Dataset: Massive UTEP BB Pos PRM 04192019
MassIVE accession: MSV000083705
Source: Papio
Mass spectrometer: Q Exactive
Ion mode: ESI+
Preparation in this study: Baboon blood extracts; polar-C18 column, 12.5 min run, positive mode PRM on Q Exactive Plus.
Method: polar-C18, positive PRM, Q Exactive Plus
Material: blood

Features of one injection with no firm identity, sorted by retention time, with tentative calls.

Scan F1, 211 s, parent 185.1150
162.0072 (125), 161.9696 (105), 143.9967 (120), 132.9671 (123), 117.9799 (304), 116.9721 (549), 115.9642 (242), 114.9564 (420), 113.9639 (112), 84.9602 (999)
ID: Reads as inorganic or metal-containing ion. This scan alone may not settle the call.

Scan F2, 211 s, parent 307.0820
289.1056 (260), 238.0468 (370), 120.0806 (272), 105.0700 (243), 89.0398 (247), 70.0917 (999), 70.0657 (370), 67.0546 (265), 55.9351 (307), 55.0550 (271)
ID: Fragments with one fitting formula: 105.0700 C8H9+, 89.0398 C7H5+, 70.0657 C4H8N+, 67.0546 C5H7+, 55.0550 C4H7+.

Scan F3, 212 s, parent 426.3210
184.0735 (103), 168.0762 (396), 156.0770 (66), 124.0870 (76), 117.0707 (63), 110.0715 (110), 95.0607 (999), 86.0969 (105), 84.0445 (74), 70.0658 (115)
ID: Fragments with one fitting formula: 117.0707 C9H9+, 95.0607 C5H7N2+, 86.0969 C5H12N+, 84.0445 C4H6NO+, 70.0658 C4H8N+.

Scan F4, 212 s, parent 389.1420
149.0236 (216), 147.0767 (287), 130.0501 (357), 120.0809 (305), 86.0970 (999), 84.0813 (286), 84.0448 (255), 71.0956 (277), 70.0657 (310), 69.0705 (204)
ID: Fragments with one fitting formula: 130.0501 C5H8NO3+, 120.0809 C8H10N+, 86.0970 C5H12N+, 84.0813 C5H10N+, 84.0448 C4H6NO+, 70.0657 C4H8N+, 69.0705 C5H9+.

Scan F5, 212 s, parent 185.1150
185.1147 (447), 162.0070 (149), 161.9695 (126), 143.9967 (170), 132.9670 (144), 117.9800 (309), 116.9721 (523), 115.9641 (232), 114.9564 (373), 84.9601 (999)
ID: Reads as inorganic or metal-containing ion. This scan alone may not settle the call.

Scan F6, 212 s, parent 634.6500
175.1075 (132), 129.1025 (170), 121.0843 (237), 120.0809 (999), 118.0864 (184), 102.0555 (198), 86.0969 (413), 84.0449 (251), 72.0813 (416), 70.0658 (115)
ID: Formula candidates: C42H84NO2+ 0.64. Under C42H84NO2+: assigned ions: 120.0809 C8H10N+, 118.0864 C5H12NO2+, 102.0555 C4H8NO2+, 86.0969 C5H12N+, 84.0449 C4H6NO+, 72.0813 C4H10N+, 70.0658 C4H8N+.

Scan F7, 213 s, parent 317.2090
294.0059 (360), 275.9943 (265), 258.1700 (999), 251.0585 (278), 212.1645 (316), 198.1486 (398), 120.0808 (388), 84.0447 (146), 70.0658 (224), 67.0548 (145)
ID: Fragments with one fitting formula: 84.0447 C4H6NO+, 70.0658 C4H8N+, 67.0548 C5H7+.

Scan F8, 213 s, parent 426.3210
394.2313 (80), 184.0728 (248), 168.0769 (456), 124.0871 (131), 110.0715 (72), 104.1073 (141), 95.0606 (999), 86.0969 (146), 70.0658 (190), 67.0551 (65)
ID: Fragments with one fitting formula: 104.1073 C5H14NO+, 95.0606 C5H7N2+, 86.0969 C5H12N+, 70.0658 C4H8N+, 67.0551 C5H7+.

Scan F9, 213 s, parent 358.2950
326.1698 (87), 120.0809 (244, C8H10N+), 104.1072 (99, C5H14NO+), 86.0969 (103, C5H12N+), 84.0813 (188, C5H10N+), 84.0447 (326, C4H6NO+), 72.0813 (999, C4H10N+), 70.0657 (472, C4H8N+), 67.0549 (91, C5H7+), 55.0550 (221, C4H7+)
ID: Tentative composition C20H40NO4+.

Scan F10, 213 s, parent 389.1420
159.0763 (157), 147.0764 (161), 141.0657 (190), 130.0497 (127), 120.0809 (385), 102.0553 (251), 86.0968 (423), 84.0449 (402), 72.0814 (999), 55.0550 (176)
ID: Fragments with one fitting formula: 120.0809 C8H10N+, 102.0553 C4H8NO2+, 86.0968 C5H12N+, 84.0449 C4H6NO+, 72.0814 C4H10N+, 55.0550 C4H7+.

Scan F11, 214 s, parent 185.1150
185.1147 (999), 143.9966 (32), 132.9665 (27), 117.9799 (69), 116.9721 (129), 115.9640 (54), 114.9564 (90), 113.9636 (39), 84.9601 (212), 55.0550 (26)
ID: Reads as inorganic or metal-containing ion. This scan alone may not settle the call.

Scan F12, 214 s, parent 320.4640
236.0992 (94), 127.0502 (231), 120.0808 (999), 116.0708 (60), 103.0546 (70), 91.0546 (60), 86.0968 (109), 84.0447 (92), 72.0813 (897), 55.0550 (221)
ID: Fragments with one fitting formula: 120.0808 C8H10N+, 116.0708 C5H10NO2+, 103.0546 C8H7+, 91.0546 C7H7+, 86.0968 C5H12N+, 84.0447 C4H6NO+, 72.0813 C4H10N+, 55.0550 C4H7+.

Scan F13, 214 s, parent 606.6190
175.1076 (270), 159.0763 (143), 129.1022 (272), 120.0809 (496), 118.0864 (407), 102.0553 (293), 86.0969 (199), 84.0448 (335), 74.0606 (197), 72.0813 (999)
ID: Fragments with one fitting formula: 120.0809 C8H10N+, 118.0864 C5H12NO2+, 102.0553 C4H8NO2+, 86.0969 C5H12N+, 84.0448 C4H6NO+, 74.0606 C3H8NO+, 72.0813 C4H10N+. Formula candidates: C40H80NO2+ 0.49.

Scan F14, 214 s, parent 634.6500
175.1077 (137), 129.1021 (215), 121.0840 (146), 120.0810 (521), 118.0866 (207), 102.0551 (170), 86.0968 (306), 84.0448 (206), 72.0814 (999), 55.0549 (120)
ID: Fragments with one fitting formula: 120.0810 C8H10N+, 118.0866 C5H12NO2+, 102.0551 C4H8NO2+, 86.0968 C5H12N+, 84.0448 C4H6NO+, 72.0814 C4H10N+, 55.0549 C4H7+. Formula candidates: C42H84NO2+ 0.47.

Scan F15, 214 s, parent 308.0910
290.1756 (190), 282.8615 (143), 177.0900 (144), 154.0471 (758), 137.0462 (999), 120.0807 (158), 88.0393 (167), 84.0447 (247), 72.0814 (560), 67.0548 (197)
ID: Fragments with one fitting formula: 88.0393 C3H6NO2+, 84.0447 C4H6NO+, 72.0814 C4H10N+, 67.0548 C5H7+. Formula candidates: C10H18N3O6S+ 0.14.
